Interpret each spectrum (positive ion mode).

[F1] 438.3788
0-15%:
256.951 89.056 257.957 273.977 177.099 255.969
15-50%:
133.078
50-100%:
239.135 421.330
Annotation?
Composition C23H52NO6+; not identified further. A better scan would help confirm this. Retention 0.1 min.

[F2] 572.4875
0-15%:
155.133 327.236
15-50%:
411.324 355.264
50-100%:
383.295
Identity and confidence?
Composition C33H66NO6+; not identified further. A better scan would help confirm this. Some main peaks are unassigned, so the spectrum may be mixed. Retention 0.2 min.

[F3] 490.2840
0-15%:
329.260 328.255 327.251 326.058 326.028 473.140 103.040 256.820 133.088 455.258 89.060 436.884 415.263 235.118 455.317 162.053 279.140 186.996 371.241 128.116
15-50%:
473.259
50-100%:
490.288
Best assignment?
Neutral losses: NH3 to 473.259. Fragments with one fitting formula: 89.060 C4H9O2+. Retention 0.4 min.

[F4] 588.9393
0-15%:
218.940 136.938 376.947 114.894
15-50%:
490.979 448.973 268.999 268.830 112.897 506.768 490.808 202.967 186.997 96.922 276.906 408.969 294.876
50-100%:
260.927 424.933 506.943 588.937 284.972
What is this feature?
Reads as inorganic or metal-containing ion. Retention 0.4 min.

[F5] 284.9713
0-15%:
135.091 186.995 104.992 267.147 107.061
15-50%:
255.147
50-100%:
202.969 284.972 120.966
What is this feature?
Reads as salt cluster ion (C6H9O6Na3K+). Retention 0.4 min.

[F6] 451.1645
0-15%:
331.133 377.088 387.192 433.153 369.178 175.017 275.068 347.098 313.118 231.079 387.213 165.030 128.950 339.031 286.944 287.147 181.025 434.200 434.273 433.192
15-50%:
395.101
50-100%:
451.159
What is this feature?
Neutral losses: H2O to 433.153, C4H8 to 395.101. Ranked ion formulas (unconfirmed): C21H28N2O7P+ 0.13. Retention 0.5 min.

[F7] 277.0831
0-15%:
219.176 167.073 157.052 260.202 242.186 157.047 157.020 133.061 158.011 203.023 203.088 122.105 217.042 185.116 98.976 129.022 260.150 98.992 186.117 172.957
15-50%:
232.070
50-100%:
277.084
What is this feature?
Composition C13H18KO4+; not identified further. This ion alone may not settle the call. Retention 0.5 min.

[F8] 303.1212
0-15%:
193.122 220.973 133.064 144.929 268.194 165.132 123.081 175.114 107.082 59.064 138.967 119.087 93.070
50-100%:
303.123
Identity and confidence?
Ion formula probably C15H20NaO5+. This ion alone may not settle the call. Retention 0.5 min.
Fragment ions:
  93.070 C7H9+
  119.087 C9H11+
  123.081 C8H11O+
  133.064 C9H9O+
  193.122 C12H17O2+
  303.123 precursor

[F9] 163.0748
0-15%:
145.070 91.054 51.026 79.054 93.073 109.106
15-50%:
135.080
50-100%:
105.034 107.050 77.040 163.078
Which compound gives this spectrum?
Neutral losses: CO to 135.080. Ranked ion formulas (unconfirmed): C10H11O2+ 0.92. Under C10H11O2+: fragment formulas: 135.080 C9H11O+, 107.050 C7H7O+, 105.034 C7H5O+, 91.054 C7H7+, 79.054 C6H7+, 77.040 C6H5+. Retention 0.5 min.

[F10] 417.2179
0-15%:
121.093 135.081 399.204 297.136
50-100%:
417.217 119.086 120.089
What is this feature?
Fragments with one fitting formula: 119.086 C9H11+. Ranked ion formulas (unconfirmed): C26H29N2O3+ 0.39. Retention 0.6 min.

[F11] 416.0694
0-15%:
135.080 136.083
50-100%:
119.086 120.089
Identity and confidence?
Fragments with one fitting formula: 119.086 C9H11+. Ranked ion formulas (unconfirmed): C22H14N3O4S+ 0.18. Retention 0.6 min.

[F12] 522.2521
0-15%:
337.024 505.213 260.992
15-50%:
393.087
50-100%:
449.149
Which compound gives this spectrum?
Ranked ion formulas (unconfirmed): C27H40NO7S+ 0.18. Retention 0.9 min.

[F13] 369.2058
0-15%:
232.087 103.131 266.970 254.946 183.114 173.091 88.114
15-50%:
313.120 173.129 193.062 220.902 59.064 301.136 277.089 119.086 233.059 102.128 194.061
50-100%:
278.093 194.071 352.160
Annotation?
Fragments with one fitting formula: 119.086 C9H11+, 102.128 C6H16N+. Retention 1.1 min.

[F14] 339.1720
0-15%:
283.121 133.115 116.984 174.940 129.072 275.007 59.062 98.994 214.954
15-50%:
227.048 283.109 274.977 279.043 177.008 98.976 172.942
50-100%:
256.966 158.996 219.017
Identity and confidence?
Neutral losses: C4H8 to 283.109. Fragments with one fitting formula: 59.062 C2H7N2+. Retention 1.1 min.

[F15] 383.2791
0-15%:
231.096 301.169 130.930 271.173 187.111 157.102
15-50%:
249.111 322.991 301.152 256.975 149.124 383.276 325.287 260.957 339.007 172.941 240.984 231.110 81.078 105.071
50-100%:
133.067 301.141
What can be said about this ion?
Ion formula probably C22H39O5+. This ion alone may not settle the call. Retention 1.2 min.

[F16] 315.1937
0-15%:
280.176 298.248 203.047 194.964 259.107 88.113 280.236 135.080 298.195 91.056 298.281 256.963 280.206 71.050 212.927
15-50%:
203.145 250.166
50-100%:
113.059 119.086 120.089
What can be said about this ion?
Fragments with one fitting formula: 119.086 C9H11+, 88.113 C5H14N+. Retention 1.3 min.

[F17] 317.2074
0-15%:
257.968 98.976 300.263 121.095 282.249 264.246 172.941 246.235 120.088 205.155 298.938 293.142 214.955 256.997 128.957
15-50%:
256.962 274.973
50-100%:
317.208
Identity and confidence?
Composition C18H30NaO3+; not identified further. This ion alone may not settle the call. Retention 1.3 min.

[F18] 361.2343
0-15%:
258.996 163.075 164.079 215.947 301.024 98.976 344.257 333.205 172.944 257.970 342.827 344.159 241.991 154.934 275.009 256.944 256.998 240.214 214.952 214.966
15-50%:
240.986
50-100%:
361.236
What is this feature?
Composition C20H34NaO4+; not identified further. This ion alone may not settle the call. Retention 1.3 min.

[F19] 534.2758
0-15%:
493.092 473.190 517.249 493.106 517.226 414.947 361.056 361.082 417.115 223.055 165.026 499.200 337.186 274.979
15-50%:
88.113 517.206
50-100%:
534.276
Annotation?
Neutral losses: NH3 to 517.249. Fragments with one fitting formula: 88.113 C5H14N+. Retention 1.4 min.

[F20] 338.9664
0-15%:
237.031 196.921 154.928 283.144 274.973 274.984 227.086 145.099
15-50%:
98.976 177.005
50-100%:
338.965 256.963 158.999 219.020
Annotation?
Reads as inorganic or metal-containing ion. Retention 1.4 min.

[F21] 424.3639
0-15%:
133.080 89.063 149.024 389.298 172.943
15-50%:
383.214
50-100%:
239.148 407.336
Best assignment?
[M+NH4]+ of C22H46O6; probably Laureth-5, CCCCCCCCCCCCOCCOCCOCCOCCOCCO or a near isomer. Retention 1.4 min.
Candidates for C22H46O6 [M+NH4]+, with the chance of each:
  0.74 Laureth-5, CCCCCCCCCCCCOCCOCCOCCOCCOCCO
  0.04 CCCCCCCCCCC(C)OCCOCCOCCOCCOCCO
  0.22 other
Fragment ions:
  239.148 C10H23O6+
  407.336 C22H47O6+

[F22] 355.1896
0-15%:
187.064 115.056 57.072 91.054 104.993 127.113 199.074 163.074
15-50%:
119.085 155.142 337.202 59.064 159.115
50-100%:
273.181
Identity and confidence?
Fragments with one fitting formula: 127.113 C8H15O+, 91.054 C7H7+. Retention 1.5 min.

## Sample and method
Run type: pooled QC
Method: positive mode
Dataset: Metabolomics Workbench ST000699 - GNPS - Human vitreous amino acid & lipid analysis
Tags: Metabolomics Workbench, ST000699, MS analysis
